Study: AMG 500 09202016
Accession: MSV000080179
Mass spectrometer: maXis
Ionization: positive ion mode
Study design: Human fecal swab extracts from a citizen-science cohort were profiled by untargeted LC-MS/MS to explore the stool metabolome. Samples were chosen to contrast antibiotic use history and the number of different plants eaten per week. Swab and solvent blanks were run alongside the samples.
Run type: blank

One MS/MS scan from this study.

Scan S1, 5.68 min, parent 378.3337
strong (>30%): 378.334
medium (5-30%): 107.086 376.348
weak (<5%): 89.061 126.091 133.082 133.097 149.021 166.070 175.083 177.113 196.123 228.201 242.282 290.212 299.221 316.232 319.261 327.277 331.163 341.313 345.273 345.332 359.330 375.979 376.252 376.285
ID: Ion formula probably C22H45NNaO2+. This ion alone may not settle the call.
